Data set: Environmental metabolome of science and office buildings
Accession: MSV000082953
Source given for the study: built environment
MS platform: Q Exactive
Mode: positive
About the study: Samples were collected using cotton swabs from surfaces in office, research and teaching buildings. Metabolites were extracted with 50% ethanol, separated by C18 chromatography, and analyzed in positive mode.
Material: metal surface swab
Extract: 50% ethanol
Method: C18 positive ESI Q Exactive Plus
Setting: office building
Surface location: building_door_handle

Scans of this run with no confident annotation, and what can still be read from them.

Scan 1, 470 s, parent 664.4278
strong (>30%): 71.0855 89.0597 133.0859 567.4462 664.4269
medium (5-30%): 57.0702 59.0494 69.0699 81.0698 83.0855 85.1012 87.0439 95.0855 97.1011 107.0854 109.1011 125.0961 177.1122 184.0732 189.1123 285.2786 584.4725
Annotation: Likely formula C30H62O12S ([M+NH4]+, ion C30H66NO12S+).
Assigned peaks: m/z 664.4269 precursor; m/z 567.4462 C30H63O9+; m/z 285.2786 C18H37O2+; m/z 189.1123 C9H17O4+; m/z 184.0732 C9H12O4+•; m/z 177.1122 C8H17O4+; m/z 133.0859 C6H13O3+; m/z 125.0961 C8H13O+; m/z 109.1011 C8H13+; m/z 107.0854 C8H11+; m/z 97.1011 C7H13+; m/z 95.0855 C7H11+; m/z 89.0597 C4H9O2+; m/z 87.0439 C4H7O2+; m/z 85.1012 C6H13+; m/z 83.0855 C6H11+; m/z 81.0698 C6H9+; m/z 71.0855 C5H11+; m/z 69.0699 C5H9+; m/z 59.0494 C3H7O+; m/z 57.0702 C4H9+
Candidates for C30H62O12S [M+NH4]+, with the chance of each: CCCCCCCCCCCCCCOCCOCCOCCOCCOCCOCCOCCOCCOS(=O)(=O)O 0.44; not listed 0.56

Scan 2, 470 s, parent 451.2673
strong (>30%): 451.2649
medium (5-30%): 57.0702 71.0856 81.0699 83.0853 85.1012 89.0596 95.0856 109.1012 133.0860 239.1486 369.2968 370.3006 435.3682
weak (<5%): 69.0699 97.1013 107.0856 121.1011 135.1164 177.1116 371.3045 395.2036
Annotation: Best ion formula, uncertain: C23H40NaO7+. Another ion of the same compound would help confirm this.
Assigned peaks: m/z 451.2649 precursor; m/z 395.2036 C19H32NaO7+; m/z 239.1486 C10H23O6+; m/z 177.1116 C8H17O4+; m/z 135.1164 C10H15+; m/z 133.0860 C6H13O3+; m/z 121.1011 C9H13+; m/z 109.1012 C8H13+; m/z 107.0856 C8H11+; m/z 97.1013 C7H13+; m/z 95.0856 C7H11+; m/z 89.0596 C4H9O2+; m/z 85.1012 C6H13+; m/z 83.0853 C6H11+; m/z 81.0699 C6H9+; m/z 71.0856 C5H11+; m/z 69.0699 C5H9+; m/z 57.0702 C4H9+

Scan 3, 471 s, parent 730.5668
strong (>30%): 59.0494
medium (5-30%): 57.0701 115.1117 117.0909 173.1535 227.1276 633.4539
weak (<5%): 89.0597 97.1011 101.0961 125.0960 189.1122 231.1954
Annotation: Likely formula C37H76O12 ([M+NH4]+, ion C37H80NO12+). Class: Organooxygen compounds.
Assigned peaks: m/z 227.1276 C12H19O4+; m/z 173.1535 C10H21O2+; m/z 117.0909 C6H13O2+; m/z 115.1117 C7H15O+; m/z 89.0597 C4H9O2+; m/z 59.0494 C3H7O+; m/z 57.0701 C4H9+
Candidates for C37H76O12 [M+NH4]+, with the chance of each: CCCCOCC(C)OCC(C)OCC(C)OCC(C)OCC(C)OCC(C)OCC(C)OCC(C)OCC(C)OCC(C)OCC(C)O 0.20; CCCCOC(C)COC(C)COC(C)COC(C)COC(C)COC(C)COC(C)COC(C)COC(C)COC(C)COC(C)CO 0.11; not listed 0.69

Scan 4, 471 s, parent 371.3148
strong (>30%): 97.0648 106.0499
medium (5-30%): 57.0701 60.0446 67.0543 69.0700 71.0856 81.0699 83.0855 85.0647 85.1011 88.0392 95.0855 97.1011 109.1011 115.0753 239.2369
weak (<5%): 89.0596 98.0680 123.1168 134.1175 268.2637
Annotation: Likely formula C22H42O4 ([M+H]+, ion C22H43O4+).
Assigned peaks: m/z 239.2369 C16H31O+; m/z 115.0753 C6H11O2+; m/z 109.1011 C8H13+; m/z 97.1011 C7H13+; m/z 97.0648 C6H9O+; m/z 95.0855 C7H11+; m/z 85.1011 C6H13+; m/z 85.0647 C5H9O+; m/z 83.0855 C6H11+; m/z 81.0699 C6H9+; m/z 71.0856 C5H11+; m/z 69.0700 C5H9+; m/z 67.0543 C5H7+; m/z 57.0701 C4H9+

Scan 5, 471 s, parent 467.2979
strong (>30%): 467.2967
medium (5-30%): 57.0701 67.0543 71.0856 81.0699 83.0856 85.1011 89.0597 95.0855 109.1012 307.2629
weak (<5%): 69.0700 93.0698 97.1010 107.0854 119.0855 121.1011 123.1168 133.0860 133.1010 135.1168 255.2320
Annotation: Best ion formula, uncertain: C24H44NaO7+.
Assigned peaks: m/z 467.2967 precursor; m/z 307.2629 C20H35O2+; m/z 255.2320 C16H31O2+; m/z 135.1168 C10H15+; m/z 133.1010 C10H13+; m/z 123.1168 C9H15+; m/z 121.1011 C9H13+; m/z 119.0855 C9H11+; m/z 109.1012 C8H13+; m/z 107.0854 C8H11+; m/z 97.1010 C7H13+; m/z 95.0855 C7H11+; m/z 93.0698 C7H9+; m/z 85.1011 C6H13+; m/z 83.0856 C6H11+; m/z 81.0699 C6H9+; m/z 71.0856 C5H11+; m/z 69.0700 C5H9+; m/z 67.0543 C5H7+; m/z 57.0701 C4H9+

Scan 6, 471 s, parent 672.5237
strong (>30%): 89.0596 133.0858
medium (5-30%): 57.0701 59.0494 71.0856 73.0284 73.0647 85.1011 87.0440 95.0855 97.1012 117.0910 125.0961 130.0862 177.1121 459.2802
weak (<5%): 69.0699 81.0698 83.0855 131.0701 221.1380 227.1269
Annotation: [M+NH4]+ of C34H70O11; a weak lead is CCCCCCCCCCCCCCOCCOCCOCCOCCOCCOCCOCCOCCOCCOCCO or something close to it. Class: Organooxygen compounds.
Assigned peaks: m/z 459.2802 C20H43O11+; m/z 227.1269 C12H19O4+; m/z 221.1380 C10H21O5+; m/z 177.1121 C8H17O4+; m/z 133.0858 C6H13O3+; m/z 125.0961 C8H13O+; m/z 117.0910 C6H13O2+; m/z 97.1012 C7H13+; m/z 95.0855 C7H11+; m/z 89.0596 C4H9O2+; m/z 87.0440 C4H7O2+; m/z 85.1011 C6H13+; m/z 83.0855 C6H11+; m/z 81.0698 C6H9+; m/z 73.0647 C4H9O+; m/z 73.0284 C3H5O2+; m/z 71.0856 C5H11+; m/z 59.0494 C3H7O+; m/z 57.0701 C4H9+
Candidates for C34H70O11 [M+NH4]+, with the chance of each: CCCCCCCCCCCCCCOCCOCCOCCOCCOCCOCCOCCOCCOCCOCCO 0.57; not listed 0.43

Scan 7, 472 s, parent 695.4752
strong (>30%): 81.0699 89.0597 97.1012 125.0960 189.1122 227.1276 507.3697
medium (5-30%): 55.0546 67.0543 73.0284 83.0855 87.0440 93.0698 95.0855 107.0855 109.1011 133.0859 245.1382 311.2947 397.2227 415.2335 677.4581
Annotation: By mass alone: 133.0859 C6H13O3+, 125.0960 C8H13O+, 109.1011 C8H13+, 107.0855 C8H11+, 97.1012 C7H13+, 95.0855 C7H11+, 93.0698 C7H9+, 89.0597 C4H9O2+, 87.0440 C4H7O2+, 83.0855 C6H11+, 81.0699 C6H9+, 73.0284 C3H5O2+, 67.0543 C5H7+, 55.0546 C4H7+. Possible markers: 133.0859 (polyethylene glycol unit), 89.0597 (polyethylene glycol unit). Formula: undetermined. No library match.

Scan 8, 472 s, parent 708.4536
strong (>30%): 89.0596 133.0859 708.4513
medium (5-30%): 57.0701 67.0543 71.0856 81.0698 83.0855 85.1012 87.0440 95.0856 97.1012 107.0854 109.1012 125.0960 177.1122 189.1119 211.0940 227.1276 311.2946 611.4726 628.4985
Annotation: Mass differences fit SO3 to 628.4985. By mass alone: 133.0859 C6H13O3+, 125.0960 C8H13O+, 109.1012 C8H13+, 107.0854 C8H11+, 97.1012 C7H13+, 95.0856 C7H11+, 89.0596 C4H9O2+, 87.0440 C4H7O2+, 85.1012 C6H13+, 83.0855 C6H11+, 81.0698 C6H9+, 71.0856 C5H11+, 67.0543 C5H7+, 57.0701 C4H9+. Possible markers: 133.0859 (polyethylene glycol unit), 89.0596 (polyethylene glycol unit). Tentative formulas, best first: C35H66NO13+ (87% of fragment height). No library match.

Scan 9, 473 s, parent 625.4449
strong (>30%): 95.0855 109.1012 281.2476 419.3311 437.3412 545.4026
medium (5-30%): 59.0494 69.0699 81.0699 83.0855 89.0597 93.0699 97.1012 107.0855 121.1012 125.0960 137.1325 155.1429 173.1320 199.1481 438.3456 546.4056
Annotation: Ion formula C39H61O6+; adduct and structure open.
Assigned peaks: m/z 437.3412 C30H45O2+; m/z 419.3311 C30H43O+; m/z 281.2476 C18H33O2+; m/z 199.1481 C15H19+; m/z 173.1320 C13H17+; m/z 155.1429 C10H19O+; m/z 137.1325 C10H17+; m/z 125.0960 C8H13O+; m/z 121.1012 C9H13+; m/z 109.1012 C8H13+; m/z 107.0855 C8H11+; m/z 97.1012 C7H13+; m/z 95.0855 C7H11+; m/z 93.0699 C7H9+; m/z 83.0855 C6H11+; m/z 81.0699 C6H9+; m/z 69.0699 C5H9+; m/z 59.0494 C3H7O+

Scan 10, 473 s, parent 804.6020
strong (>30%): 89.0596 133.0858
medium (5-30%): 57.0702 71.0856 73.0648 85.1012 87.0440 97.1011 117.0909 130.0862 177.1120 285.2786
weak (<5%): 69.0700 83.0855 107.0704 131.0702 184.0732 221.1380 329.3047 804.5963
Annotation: [M+NH4]+ of C40H82O14; a weak lead is CCCCCCCCCCCCCCOCCOCCOCCOCCOCCOCCOCCOCCOCCOCCOCCOCCOCCO or something close to it. Class: Organooxygen compounds.
Assigned peaks: m/z 804.5963 precursor; m/z 329.3047 C20H41O3+; m/z 285.2786 C18H37O2+; m/z 221.1380 C10H21O5+; m/z 177.1120 C8H17O4+; m/z 133.0858 C6H13O3+; m/z 117.0909 C6H13O2+; m/z 97.1011 C7H13+; m/z 89.0596 C4H9O2+; m/z 87.0440 C4H7O2+; m/z 85.1012 C6H13+; m/z 83.0855 C6H11+; m/z 73.0648 C4H9O+; m/z 71.0856 C5H11+; m/z 57.0702 C4H9+
Candidates for C40H82O14 [M+NH4]+, with the chance of each: CCCCCCCCCCCCCCOCCOCCOCCOCCOCCOCCOCCOCCOCCOCCOCCOCCOCCO 0.51; not listed 0.49

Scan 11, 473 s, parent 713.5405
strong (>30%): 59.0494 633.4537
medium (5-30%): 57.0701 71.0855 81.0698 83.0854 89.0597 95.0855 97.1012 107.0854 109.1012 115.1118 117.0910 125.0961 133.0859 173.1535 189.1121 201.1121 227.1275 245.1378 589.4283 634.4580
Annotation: Best ion formula, uncertain: C37H77O12+.
Assigned peaks: m/z 245.1378 C12H21O5+; m/z 227.1275 C12H19O4+; m/z 201.1121 C10H17O4+; m/z 189.1121 C9H17O4+; m/z 173.1535 C10H21O2+; m/z 133.0859 C6H13O3+; m/z 125.0961 C8H13O+; m/z 117.0910 C6H13O2+; m/z 115.1118 C7H15O+; m/z 109.1012 C8H13+; m/z 107.0854 C8H11+; m/z 97.1012 C7H13+; m/z 95.0855 C7H11+; m/z 89.0597 C4H9O2+; m/z 83.0854 C6H11+; m/z 81.0698 C6H9+; m/z 71.0855 C5H11+; m/z 59.0494 C3H7O+; m/z 57.0701 C4H9+
Candidates for C37H76O12 [M+H]+, with the chance of each: CCCCOCC(C)OCC(C)OCC(C)OCC(C)OCC(C)OCC(C)OCC(C)OCC(C)OCC(C)OCC(C)OCC(C)O 0.14; CCCCOC(C)COC(C)COC(C)COC(C)COC(C)COC(C)COC(C)COC(C)COC(C)COC(C)COC(C)CO 0.04; not listed 0.82

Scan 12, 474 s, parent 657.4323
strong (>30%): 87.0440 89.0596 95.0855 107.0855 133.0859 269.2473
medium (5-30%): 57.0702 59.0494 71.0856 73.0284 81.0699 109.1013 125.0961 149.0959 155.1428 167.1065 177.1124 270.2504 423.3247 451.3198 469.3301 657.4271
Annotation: By mass alone: 155.1428 C10H19O+, 149.0959 C10H13O+, 133.0859 C6H13O3+, 125.0961 C8H13O+, 109.1013 C8H13+, 107.0855 C8H11+, 95.0855 C7H11+, 89.0596 C4H9O2+, 87.0440 C4H7O2+, 81.0699 C6H9+, 73.0284 C3H5O2+, 71.0856 C5H11+, 59.0494 C3H7O+, 57.0702 C4H9+. Possible markers: 133.0859 (polyethylene glycol unit), 89.0596 (polyethylene glycol unit). Tentative formulas, best first: C37H62NaO8+ (91% of fragment height). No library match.

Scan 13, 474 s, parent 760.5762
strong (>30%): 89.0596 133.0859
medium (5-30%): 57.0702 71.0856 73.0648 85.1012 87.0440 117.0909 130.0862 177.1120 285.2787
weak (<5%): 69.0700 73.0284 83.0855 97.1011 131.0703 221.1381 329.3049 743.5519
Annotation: [M+NH4]+ of C38H78O13; a weak lead is CCCCCCCCCCCCCCOCCOCCOCCOCCOCCOCCOCCOCCOCCOCCOCCOCCO or something close to it. Class: Organooxygen compounds.
Assigned peaks: m/z 285.2787 C18H37O2+; m/z 177.1120 C8H17O4+; m/z 133.0859 C6H13O3+; m/z 117.0909 C6H13O2+; m/z 97.1011 C7H13+; m/z 89.0596 C4H9O2+; m/z 87.0440 C4H7O2+; m/z 85.1012 C6H13+; m/z 83.0855 C6H11+; m/z 73.0648 C4H9O+; m/z 71.0856 C5H11+; m/z 57.0702 C4H9+
Candidates for C38H78O13 [M+NH4]+, with the chance of each: CCCCCCCCCCCCCCOCCOCCOCCOCCOCCOCCOCCOCCOCCOCCOCCOCCO 0.52; not listed 0.48

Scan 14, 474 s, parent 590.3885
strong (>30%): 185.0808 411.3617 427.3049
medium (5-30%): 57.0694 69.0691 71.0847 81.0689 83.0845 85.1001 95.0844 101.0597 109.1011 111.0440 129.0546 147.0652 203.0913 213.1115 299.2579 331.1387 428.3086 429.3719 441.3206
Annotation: Best ion formula, uncertain: C30H56NO10+.
Assigned peaks: m/z 441.3206 C25H45O6+; m/z 429.3719 C29H49O2+; m/z 427.3049 C24H43O6+; m/z 411.3617 C29H47O+; m/z 331.1387 C15H23O8+; m/z 299.2579 C18H35O3+; m/z 213.1115 C11H17O4+; m/z 203.0913 C9H15O5+; m/z 185.0808 C9H13O4+; m/z 147.0652 C6H11O4+; m/z 129.0546 C6H9O3+; m/z 111.0440 C6H7O2+; m/z 109.1011 C8H13+; m/z 101.0597 C5H9O2+; m/z 85.1001 C6H13+; m/z 83.0845 C6H11+; m/z 81.0689 C6H9+; m/z 71.0847 C5H11+; m/z 69.0691 C5H9+; m/z 57.0694 C4H9+

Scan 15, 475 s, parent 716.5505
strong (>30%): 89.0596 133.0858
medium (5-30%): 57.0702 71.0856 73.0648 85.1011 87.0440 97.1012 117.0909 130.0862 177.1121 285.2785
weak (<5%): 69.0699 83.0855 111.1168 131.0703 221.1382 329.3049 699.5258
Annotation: [M+NH4]+ of C36H74O12; a weak lead is CCCCCCCCCCCCCCOCCOCCOCCOCCOCCOCCOCCOCCOCCOCCOCCO or something close to it. Class: Organooxygen compounds.
Assigned peaks: m/z 699.5258 C36H75O12+; m/z 285.2785 C18H37O2+; m/z 177.1121 C8H17O4+; m/z 133.0858 C6H13O3+; m/z 117.0909 C6H13O2+; m/z 97.1012 C7H13+; m/z 89.0596 C4H9O2+; m/z 87.0440 C4H7O2+; m/z 85.1011 C6H13+; m/z 83.0855 C6H11+; m/z 73.0648 C4H9O+; m/z 71.0856 C5H11+; m/z 57.0702 C4H9+
Candidates for C36H74O12 [M+NH4]+, with the chance of each: CCCCCCCCCCCCCCOCCOCCOCCOCCOCCOCCOCCOCCOCCOCCOCCO 0.55; not listed 0.45
